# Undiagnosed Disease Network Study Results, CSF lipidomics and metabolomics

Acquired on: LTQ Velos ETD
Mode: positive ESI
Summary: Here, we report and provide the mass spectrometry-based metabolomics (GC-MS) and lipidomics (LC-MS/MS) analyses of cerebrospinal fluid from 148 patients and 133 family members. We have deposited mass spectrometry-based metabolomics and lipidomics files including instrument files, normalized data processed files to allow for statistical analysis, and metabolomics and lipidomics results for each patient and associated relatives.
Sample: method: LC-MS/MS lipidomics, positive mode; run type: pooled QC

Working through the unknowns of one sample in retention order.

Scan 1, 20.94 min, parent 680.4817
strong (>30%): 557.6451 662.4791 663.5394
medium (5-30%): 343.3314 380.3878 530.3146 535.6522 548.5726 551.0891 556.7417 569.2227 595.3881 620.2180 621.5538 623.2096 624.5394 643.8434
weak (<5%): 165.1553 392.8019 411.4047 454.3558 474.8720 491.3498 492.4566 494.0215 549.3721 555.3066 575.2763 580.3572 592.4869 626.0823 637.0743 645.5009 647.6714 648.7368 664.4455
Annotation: Ion formula probably C42H67NO4P+. This ion alone may not settle the call.

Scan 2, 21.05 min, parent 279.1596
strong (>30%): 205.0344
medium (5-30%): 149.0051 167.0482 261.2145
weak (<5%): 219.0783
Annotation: The ion is C16H23O4+. This scan alone may not settle the call. Much of the strong signal is not assigned to this ion.

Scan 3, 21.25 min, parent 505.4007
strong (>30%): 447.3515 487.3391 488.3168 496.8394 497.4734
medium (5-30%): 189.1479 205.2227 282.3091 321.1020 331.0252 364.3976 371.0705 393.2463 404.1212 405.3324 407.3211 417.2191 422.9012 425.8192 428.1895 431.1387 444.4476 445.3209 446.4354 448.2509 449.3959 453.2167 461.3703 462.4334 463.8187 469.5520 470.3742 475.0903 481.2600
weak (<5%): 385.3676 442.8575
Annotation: Ion formula probably C30H53N2O4+. This scan alone may not settle the call.

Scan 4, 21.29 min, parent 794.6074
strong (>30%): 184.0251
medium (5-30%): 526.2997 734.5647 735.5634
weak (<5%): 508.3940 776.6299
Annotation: Ion formula probably C46H85NO7P+.

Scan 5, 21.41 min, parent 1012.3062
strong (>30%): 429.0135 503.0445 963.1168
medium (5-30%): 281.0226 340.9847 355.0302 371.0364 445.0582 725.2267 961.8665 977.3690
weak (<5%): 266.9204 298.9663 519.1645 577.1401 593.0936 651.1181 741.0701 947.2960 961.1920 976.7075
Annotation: Reads as siloxane background ion. This scan alone may not settle the call. Estimated probability 0.93.

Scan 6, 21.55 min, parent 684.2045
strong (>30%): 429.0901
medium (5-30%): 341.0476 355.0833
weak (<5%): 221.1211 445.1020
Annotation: Reads as siloxane background ion. This scan alone may not settle the call. Estimated probability 0.93.

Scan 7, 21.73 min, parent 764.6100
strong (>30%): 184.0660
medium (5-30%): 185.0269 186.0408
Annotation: Ion formula probably C42H85NO8P+. What was isolated is the M+2 isotope of that ion. Estimated probability 0.52.

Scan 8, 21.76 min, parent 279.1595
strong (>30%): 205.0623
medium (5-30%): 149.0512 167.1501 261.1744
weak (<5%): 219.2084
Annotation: The ion is C16H23O4+. This scan alone may not settle the call. Much of the strong signal is not assigned to this ion.

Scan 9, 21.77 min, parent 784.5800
strong (>30%): 146.9822 [C2H5NaO4P+] 579.5365 [C37H71O4+] 601.5179 [C37H70NaO4+] 725.5110 [C39H75NaO8P+ loss of C3H9N] 784.5852 [precursor]
weak (<5%): 441.2386 [C21H39NaO6P+]
Annotation: Ion formula probably C42H84NNaO8P+. Estimated probability 0.63.

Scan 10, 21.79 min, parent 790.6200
strong (>30%): 184.0515 [C12H8O2+•]
medium (5-30%): 185.0289 [C4H9O8+] 186.0517
weak (<5%): 747.5980
Annotation: Ion formula probably C47H84NO8+.

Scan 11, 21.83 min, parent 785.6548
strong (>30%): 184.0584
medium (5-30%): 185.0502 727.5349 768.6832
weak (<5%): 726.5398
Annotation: Ion formula probably C45H90N2O6P+. Much of the strong signal is not assigned to this ion.

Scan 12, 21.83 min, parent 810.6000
strong (>30%): 146.9824 [C2H5NaO4P+] 605.5532 [C39H73O4+] 627.5351
medium (5-30%): 184.0742 467.2553 [C23H41NaO6P+] 606.5566 628.5389 751.5283 [C41H77NaO8P+ loss of C3H9N] 810.6022 [precursor]
weak (<5%): 265.2537 469.2708 752.5325
Annotation: The ion is C44H86NNaO8P+. This scan alone may not settle the call. Estimated probability 0.92.

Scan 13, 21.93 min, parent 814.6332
strong (>30%): 184.0435
medium (5-30%): 754.6077 755.5985 [C44H84O7P+ loss of C2H5NO]
weak (<5%): 184.9888 753.6398 796.7103
Annotation: The ion is C46H89NO8P+. This scan alone may not settle the call. Estimated probability 0.92.

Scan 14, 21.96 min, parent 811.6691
strong (>30%): 184.1022 751.6930 752.6453
medium (5-30%): 628.6584 793.7708
weak (<5%): 627.6458 [C44H83O+]
Annotation: Likely the lipid SM 42:3;O2 (C47H91N2O6P, [M+H]+). This scan alone may not settle the call. Estimated probability 0.75.

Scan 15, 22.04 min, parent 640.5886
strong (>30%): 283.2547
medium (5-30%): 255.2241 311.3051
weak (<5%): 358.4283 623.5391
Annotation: The ion is C39H78NO5+. This scan alone may not settle the call. Much of the strong signal is not assigned to this ion.
